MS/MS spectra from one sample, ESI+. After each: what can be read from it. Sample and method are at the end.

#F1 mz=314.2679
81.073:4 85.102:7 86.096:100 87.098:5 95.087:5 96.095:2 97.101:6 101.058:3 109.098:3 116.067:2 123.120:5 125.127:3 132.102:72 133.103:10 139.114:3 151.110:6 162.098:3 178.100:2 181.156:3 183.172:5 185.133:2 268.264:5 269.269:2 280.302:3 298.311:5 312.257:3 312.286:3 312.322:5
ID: C18H36NO3+; most likely C18H35NO3 as [M+H]+. No structure assigned. This scan alone may not settle the call. Estimated probability 0.90. RT 316 s.
Assigned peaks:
- 86.096 C5H12N+
- 97.101 C7H13+
- 132.102 C6H14NO2+
- 268.264 C17H34NO+ (loss of CH2O2)
Chance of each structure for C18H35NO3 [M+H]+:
- 2-(dodecanoylamino)-4-methylpentanoic acid, CCCCCCCCCCCC(=O)NC(CC(C)C)C(=O)O, p=40%
- 2-(dodecanoylamino)hexanoic acid, CCCCCCCCCCCC(=O)NC(CCCC)C(=O)O, p=6%
- 2-(dodecanoylamino)-3-methylpentanoic acid, CCCCCCCCCCCC(=O)NC(C(=O)O)C(C)CC, p=4%
- something else, p=50%

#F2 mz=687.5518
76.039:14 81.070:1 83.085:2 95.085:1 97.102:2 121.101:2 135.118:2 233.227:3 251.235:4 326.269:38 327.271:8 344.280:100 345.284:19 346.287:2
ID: Tentative composition C38H75N2O8+. Another ion of the same compound would help confirm this. Estimated probability 0.82. RT 321 s.
Assigned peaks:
- 76.039 C2H6NO2+
- 326.269 C19H36NO3+
- 344.280 C19H38NO4+

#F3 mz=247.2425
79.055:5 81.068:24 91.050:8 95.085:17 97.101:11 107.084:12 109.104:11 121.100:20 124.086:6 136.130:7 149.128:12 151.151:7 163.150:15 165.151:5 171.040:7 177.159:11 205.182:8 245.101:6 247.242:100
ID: Ion formula C18H31+; adduct and structure open. RT 327 s.

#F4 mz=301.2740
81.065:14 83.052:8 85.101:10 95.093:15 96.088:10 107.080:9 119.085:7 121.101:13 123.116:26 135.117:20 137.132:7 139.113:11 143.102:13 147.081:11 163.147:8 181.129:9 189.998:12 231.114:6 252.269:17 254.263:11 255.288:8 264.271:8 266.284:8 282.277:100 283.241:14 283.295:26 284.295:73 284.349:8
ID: Tentative composition C18H37O3+. Much of the strong signal is not assigned to this ion. RT 328 s.

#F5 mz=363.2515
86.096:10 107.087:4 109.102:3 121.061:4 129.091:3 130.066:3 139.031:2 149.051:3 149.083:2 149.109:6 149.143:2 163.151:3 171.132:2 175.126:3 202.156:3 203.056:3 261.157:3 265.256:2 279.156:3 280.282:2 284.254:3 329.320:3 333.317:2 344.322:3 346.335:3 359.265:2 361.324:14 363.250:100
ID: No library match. No formula scored well. By mass alone: 130.066 C9H8N+, 129.091 C7H13O2+, 109.102 C8H13+, 86.096 C5H12N+. Often a marker: 130.066 (indole methylene), 86.096 (leucine or isoleucine immonium); isomers are possible. RT 328 s.

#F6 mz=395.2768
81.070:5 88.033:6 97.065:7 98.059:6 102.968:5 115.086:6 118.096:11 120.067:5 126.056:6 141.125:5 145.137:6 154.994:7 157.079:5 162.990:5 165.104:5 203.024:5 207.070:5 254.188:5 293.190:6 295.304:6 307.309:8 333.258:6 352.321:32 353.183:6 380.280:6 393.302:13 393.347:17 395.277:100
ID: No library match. No formula scored well. By mass alone: 126.056 C6H8NO2+, 118.096 C4H12N3O+, 115.086 C5H11N2O+, 97.065 C6H9O+, 81.070 C6H9+. RT 330 s.

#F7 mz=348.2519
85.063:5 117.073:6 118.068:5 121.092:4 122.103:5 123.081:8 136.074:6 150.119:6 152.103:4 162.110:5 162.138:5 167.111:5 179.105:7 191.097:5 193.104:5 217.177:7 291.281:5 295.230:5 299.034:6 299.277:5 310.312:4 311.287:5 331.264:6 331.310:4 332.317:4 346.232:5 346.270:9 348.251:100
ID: Ion formula C19H35NNaO3+; adduct and structure open. Another ion of the same compound would help confirm this. RT 333 s.

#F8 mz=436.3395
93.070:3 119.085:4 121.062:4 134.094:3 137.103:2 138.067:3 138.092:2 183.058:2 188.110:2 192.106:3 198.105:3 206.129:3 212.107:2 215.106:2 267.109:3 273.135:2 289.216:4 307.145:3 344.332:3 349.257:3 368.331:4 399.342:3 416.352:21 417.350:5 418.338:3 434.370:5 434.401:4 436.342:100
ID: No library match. No formula scored well. By mass alone: 119.085 C9H11+, 93.070 C7H9+. RT 335 s.

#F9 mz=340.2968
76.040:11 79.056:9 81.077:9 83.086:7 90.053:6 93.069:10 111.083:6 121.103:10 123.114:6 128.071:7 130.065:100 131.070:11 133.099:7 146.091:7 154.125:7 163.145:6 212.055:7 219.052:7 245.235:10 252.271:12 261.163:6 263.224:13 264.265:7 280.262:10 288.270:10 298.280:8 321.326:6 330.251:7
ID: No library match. No formula scored well. By mass alone: 130.065 C9H8N+, 128.071 C6H10NO2+, 93.069 C7H9+, 83.086 C6H11+. Often a marker: 130.065 (indole methylene); isomers are possible. RT 341 s.

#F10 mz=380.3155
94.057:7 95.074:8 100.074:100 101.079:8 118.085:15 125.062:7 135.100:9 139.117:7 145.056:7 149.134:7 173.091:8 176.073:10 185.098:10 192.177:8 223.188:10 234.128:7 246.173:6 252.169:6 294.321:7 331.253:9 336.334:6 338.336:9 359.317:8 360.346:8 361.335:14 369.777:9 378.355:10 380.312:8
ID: Ion formula C23H42NO3+; adduct and structure open. Much of the strong signal is not assigned to this ion. RT 342 s.

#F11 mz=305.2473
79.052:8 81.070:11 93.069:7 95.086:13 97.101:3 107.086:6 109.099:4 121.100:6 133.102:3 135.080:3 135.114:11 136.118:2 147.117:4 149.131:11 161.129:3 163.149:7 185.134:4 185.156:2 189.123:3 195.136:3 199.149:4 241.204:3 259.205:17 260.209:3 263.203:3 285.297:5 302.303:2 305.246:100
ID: Ion formula C20H33O2+; adduct and structure open. RT 343 s.

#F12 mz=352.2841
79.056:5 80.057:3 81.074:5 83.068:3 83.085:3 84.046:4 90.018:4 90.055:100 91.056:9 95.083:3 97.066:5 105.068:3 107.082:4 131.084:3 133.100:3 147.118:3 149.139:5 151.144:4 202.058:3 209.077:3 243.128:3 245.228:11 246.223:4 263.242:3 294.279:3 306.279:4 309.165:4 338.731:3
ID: Tentatively the lipid FA 18:2 amide of alanine (C21H37NO3, [M+H]+). Estimated probability 0.57. RT 344 s.
Assigned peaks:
- 90.055 C3H8NO2+
- 306.279 C20H36NO+ (loss of CH2O2)

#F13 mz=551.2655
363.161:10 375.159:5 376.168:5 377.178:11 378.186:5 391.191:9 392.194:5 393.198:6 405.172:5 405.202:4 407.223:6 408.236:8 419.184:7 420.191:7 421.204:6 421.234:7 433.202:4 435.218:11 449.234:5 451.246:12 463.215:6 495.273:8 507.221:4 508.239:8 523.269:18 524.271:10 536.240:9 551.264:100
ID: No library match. No formula scored well. Mass differences fit CO to 523.269. RT 345 s.

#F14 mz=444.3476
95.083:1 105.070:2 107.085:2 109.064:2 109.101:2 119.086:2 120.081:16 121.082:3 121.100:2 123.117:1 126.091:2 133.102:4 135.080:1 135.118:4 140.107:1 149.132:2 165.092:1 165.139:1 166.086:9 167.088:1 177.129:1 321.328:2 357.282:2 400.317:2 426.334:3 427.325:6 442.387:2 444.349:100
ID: C28H46NO3+; most likely C28H45NO3 as [M+H]+. No structure assigned. Estimated probability 0.83. RT 346 s.
Assigned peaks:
- 105.070 C8H9+
- 107.085 C8H11+
- 109.064 C7H9O+
- 109.101 C8H13+
- 120.081 C8H10N+
- 121.100 C9H13+
- 123.117 C9H15+
- 126.091 C7H12NO+
- 135.080 C9H11O+
- 135.118 C10H15+
- 140.107 C8H14NO+
- 149.132 C11H17+
- 165.092 C10H13O2+
- 166.086 C9H12NO2+
- 400.317 C26H42NO2+ (loss of C2H4O)
- 426.334 C28H44NO2+ (loss of H2O)
- 444.349 C28H46NO3+ (precursor)

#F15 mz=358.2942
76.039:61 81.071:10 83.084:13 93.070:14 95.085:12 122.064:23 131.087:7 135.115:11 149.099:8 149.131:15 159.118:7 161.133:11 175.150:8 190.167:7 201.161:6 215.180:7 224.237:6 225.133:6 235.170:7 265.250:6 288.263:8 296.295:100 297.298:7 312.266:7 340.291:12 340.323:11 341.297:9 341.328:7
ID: Tentative composition C20H40NO4+. Estimated probability 0.79. RT 346 s.
Assigned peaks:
- 76.039 C2H6NO2+
- 81.071 C6H9+
- 93.070 C7H9+
- 95.085 C7H11+
- 135.115 C10H15+
- 161.133 C12H17+
- 224.237 C15H30N+
- 296.295 C19H38NO+ (loss of CH2O3)

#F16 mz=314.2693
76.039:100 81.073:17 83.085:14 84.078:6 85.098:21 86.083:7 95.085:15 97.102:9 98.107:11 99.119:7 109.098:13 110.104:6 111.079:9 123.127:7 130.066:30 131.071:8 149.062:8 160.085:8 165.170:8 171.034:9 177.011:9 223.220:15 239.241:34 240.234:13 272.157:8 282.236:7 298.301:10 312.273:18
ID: Tentatively N-palmitoylglycine, CCCCCCCCCCCCCCCC(=O)NCC(=O)O or a related isomer (C18H35NO3, [M+H]+). RT 348 s.

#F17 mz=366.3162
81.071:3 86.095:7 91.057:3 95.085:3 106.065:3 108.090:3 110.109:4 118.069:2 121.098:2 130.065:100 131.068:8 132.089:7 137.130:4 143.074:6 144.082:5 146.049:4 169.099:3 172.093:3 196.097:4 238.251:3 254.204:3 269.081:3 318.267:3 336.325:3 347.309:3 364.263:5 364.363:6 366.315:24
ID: Tentative composition C26H40N+. Estimated probability 0.56. RT 351 s.
Assigned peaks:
- 86.095 C5H12N+
- 130.065 C9H8N+
- 366.315 C26H40N+ (precursor)
Chance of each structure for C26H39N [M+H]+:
- 3-[(9Z,12Z)-octadeca-9,12-dienyl]-1H-indole, CCCCCC=CCC=CCCCCCCCCc1c[nH]c2ccccc12, p=30%
- something else, p=70%

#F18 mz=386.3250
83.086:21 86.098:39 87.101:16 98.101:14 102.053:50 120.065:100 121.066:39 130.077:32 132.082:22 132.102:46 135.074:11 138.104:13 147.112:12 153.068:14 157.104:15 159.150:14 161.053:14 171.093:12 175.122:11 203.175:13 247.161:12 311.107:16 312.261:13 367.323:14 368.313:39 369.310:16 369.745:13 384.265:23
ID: Ion formula C22H44NO4+; adduct and structure open. Much of the strong signal is not assigned to this ion. RT 351 s.

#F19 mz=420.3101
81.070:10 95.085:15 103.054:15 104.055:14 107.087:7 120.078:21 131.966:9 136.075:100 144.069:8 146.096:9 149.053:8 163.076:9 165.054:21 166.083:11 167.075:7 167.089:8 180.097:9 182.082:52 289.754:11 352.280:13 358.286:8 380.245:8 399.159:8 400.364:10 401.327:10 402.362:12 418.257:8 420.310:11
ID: Likely Tyr-C16:0, CCCCCCCCCCCCCCCC(=O)NC(Cc1ccc(O)cc1)C(=O)O or a close isomer (C25H41NO4, [M+H]+). Class: Carboxylic acids and derivatives. Estimated probability 0.74. RT 353 s.
Assigned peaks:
- 81.070 C6H9+
- 95.085 C7H11+
- 103.054 C8H7+
- 136.075 C8H10NO+
- 146.096 C10H12N+
- 163.076 C10H11O2+
- 165.054 C9H9O3+
- 420.310 C25H42NO4+ (precursor)
Chance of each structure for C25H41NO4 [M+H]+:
- Tyr-C16:0, CCCCCCCCCCCCCCCC(=O)NC(Cc1ccc(O)cc1)C(=O)O, p=13%
- ethyl 3-(4-hydroxyphenyl)-2-(tetradecanoylamino)propanoate, CCCCCCCCCCCCCC(=O)NC(Cc1ccc(O)cc1)C(=O)OCC, p=5%
- something else, p=82%

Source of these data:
Species: Homo sapiens
MS platform: maXis
Run details: extract: methanol-water (1:1); clinical group: healthy; material: feces; method: reverse phase C18, ESI positive, maXis II
Project: twin study
